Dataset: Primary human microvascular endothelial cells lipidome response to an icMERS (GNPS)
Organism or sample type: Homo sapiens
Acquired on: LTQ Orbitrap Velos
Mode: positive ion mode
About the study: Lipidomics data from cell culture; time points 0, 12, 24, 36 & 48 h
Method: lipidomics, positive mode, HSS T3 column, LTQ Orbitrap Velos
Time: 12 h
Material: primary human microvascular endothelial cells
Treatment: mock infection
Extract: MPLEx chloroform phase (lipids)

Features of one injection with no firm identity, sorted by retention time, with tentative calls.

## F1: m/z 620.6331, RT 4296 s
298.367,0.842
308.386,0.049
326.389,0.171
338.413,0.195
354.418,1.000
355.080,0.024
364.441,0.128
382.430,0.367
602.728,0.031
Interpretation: The ion is C41H82NO2+. This scan alone may not settle the call. Some main peaks are unassigned, so the spectrum may be mixed.

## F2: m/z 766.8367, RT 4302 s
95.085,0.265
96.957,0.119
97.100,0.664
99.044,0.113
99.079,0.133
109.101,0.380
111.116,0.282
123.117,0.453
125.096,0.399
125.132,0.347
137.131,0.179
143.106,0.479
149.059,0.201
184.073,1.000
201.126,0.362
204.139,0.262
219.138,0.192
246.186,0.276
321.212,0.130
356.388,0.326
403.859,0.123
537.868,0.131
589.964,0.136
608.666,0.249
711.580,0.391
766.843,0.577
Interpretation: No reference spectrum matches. No formula scored well. Fragments with one fitting formula: 137.131 C10H17+, 125.132 C9H17+, 125.096 C8H13O+, 123.117 C9H15+, 111.116 C8H15+, 109.101 C8H13+, 99.044 C5H7O2+, 97.100 C7H13+, 95.085 C7H11+.

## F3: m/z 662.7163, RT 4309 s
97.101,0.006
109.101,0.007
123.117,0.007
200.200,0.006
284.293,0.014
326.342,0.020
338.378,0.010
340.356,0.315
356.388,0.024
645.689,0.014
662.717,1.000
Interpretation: Tentative composition C45H92NO+. Estimated probability 0.67.
Assigned peaks: m/z 284.293 C18H38NO+; m/z 326.342 C21H44NO+; m/z 340.356 C22H46NO+; m/z 356.388 C23H50NO+; m/z 645.689 C45H89O+ (NH3 lost); m/z 662.717 C45H92NO+ precursor
Chance of each structure for C45H91NO [M+H]+: CCCCCCCCCCCCCCCCCCCCCCCNC(=O)CCCCCCCCCCCCCCCCCCCCC (in silico): 17%; not listed: 83%

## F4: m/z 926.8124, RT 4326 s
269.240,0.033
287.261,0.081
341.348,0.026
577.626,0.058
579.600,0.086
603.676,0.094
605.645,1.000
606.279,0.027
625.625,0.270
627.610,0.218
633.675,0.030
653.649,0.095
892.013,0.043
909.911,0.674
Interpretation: The ion is C59H108NO6+. Likely class: Glycerolipids. This scan alone may not settle the call. Estimated probability 0.97.
Assigned peaks: m/z 577.626 C40H81O+; m/z 603.676 C43H87+; m/z 625.625 C44H81O+

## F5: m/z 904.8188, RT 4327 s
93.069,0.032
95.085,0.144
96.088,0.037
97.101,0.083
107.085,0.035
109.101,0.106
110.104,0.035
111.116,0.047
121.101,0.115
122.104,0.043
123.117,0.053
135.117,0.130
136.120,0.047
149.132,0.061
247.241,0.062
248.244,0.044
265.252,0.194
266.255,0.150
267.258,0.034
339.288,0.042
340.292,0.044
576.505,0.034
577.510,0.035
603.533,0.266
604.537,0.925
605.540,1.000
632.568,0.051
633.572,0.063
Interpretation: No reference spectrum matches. No formula scored well. Fragments with one fitting formula: 149.132 C11H17+, 135.117 C10H15+, 123.117 C9H15+, 121.101 C9H13+, 109.101 C8H13+, 97.101 C7H13+, 95.085 C7H11+.

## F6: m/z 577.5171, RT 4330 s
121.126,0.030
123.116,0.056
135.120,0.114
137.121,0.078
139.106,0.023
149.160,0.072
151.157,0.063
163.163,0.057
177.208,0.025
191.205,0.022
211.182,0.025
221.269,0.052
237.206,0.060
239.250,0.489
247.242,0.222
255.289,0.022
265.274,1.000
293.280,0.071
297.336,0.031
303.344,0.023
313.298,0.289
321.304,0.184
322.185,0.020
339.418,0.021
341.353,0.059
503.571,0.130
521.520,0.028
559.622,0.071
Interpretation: Tentative composition C37H69O4+.

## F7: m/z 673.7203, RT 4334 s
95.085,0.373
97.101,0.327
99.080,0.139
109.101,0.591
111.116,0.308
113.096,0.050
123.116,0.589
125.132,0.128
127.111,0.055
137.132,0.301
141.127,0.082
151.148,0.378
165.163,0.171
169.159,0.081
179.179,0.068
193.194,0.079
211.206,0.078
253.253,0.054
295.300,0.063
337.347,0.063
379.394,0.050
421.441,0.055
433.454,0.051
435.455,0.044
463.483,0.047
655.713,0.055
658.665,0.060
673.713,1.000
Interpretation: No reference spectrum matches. Ranked ion formulas (unconfirmed): C47H93O+ (score 0.81, explains 91%). If right, neutral C47H92O, [M+H]+. Under C47H93O+: assigned ions: 655.713 C47H91+, 435.455 C30H59O+, 421.441 C29H57O+, 379.394 C26H51O+, 253.253 C17H33O+, 211.206 C14H27O+, 193.194 C14H25+, 179.179 C13H23+, 169.159 C11H21O+, 165.163 C12H21+, 151.148 C11H19+, 141.127 C9H17O+, 137.132 C10H17+, 127.111 C8H15O+, 125.132 C9H17+, 123.116 C9H15+, 113.096 C7H13O+, 111.116 C8H15+, 109.101 C8H13+, 99.080 C6H11O+, 97.101 C7H13+, 95.085 C7H11+.

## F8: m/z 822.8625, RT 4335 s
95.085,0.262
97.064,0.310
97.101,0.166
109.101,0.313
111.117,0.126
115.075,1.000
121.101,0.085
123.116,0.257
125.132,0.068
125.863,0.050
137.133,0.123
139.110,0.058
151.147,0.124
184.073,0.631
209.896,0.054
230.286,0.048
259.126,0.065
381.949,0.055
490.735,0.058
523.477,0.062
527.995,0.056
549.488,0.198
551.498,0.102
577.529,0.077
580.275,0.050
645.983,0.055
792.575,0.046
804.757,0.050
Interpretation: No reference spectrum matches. No formula scored well. Fragments with one fitting formula: 151.147 C11H19+, 137.133 C10H17+, 125.132 C9H17+, 123.116 C9H15+, 121.101 C9H13+, 115.075 C6H11O2+, 111.117 C8H15+, 109.101 C8H13+, 97.101 C7H13+, 95.085 C7H11+.

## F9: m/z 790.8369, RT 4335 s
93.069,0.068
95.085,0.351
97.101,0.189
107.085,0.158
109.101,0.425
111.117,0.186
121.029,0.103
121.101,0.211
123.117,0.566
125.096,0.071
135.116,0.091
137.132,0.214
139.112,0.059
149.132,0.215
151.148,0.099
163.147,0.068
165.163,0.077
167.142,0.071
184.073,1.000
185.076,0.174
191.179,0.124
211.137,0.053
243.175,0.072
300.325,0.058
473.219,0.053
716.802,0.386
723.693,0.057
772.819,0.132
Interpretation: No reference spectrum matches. No formula scored well. Fragments with one fitting formula: 165.163 C12H21+, 163.147 C12H19+, 151.148 C11H19+, 149.132 C11H17+, 139.112 C9H15O+, 137.132 C10H17+, 135.116 C10H15+, 125.096 C8H13O+, 123.117 C9H15+, 121.101 C9H13+, 111.117 C8H15+, 109.101 C8H13+, 107.085 C8H11+, 97.101 C7H13+, 95.085 C7H11+, 93.069 C7H9+.

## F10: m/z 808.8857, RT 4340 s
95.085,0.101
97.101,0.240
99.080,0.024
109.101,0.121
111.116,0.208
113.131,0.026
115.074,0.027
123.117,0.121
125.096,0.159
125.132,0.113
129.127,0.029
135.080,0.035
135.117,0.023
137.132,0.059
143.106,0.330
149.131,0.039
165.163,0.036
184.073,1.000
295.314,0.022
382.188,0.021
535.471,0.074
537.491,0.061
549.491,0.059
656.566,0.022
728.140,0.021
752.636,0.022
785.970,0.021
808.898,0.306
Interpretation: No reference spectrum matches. No formula scored well. Fragments with one fitting formula: 143.106 C8H15O2+, 137.132 C10H17+, 125.132 C9H17+, 125.096 C8H13O+, 123.117 C9H15+, 111.116 C8H15+, 109.101 C8H13+, 97.101 C7H13+, 95.085 C7H11+.

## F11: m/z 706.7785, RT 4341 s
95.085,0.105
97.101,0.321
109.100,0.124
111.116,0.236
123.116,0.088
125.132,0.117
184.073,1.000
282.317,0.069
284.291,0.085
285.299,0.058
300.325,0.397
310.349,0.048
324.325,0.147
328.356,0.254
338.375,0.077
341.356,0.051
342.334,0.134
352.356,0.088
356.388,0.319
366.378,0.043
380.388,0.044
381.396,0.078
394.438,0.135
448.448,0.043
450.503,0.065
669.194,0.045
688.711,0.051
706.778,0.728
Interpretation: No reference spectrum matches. No formula scored well. Fragments with one fitting formula: 125.132 C9H17+, 123.116 C9H15+, 111.116 C8H15+, 109.100 C8H13+, 97.101 C7H13+, 95.085 C7H11+.

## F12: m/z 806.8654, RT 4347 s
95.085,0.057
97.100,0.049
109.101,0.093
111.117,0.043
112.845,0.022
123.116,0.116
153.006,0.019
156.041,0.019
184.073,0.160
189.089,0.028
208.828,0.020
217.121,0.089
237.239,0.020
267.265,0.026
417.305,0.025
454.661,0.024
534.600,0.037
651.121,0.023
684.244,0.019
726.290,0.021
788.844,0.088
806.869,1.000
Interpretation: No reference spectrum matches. No formula scored well. Fragments with one fitting formula: 123.116 C9H15+, 111.117 C8H15+, 109.101 C8H13+, 97.100 C7H13+, 95.085 C7H11+.

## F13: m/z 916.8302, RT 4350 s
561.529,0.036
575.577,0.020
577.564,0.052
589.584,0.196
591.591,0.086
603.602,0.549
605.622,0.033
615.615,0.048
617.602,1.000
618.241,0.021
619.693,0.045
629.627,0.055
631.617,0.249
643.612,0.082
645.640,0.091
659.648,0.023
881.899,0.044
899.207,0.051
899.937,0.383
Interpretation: The ion is C58H110NO6+. This scan alone may not settle the call.

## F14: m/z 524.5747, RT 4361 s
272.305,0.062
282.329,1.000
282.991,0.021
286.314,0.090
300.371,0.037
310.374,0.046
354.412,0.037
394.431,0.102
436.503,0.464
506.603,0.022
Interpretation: The ion is C35H74NO+. This scan alone may not settle the call.

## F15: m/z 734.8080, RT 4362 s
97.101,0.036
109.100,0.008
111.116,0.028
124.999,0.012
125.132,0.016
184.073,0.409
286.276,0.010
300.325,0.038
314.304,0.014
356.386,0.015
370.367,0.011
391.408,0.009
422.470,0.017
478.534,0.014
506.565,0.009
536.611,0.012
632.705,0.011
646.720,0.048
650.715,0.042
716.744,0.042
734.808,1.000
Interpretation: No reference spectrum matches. No formula scored well. Fragments with one fitting formula: 111.116 C8H15+, 97.101 C7H13+.
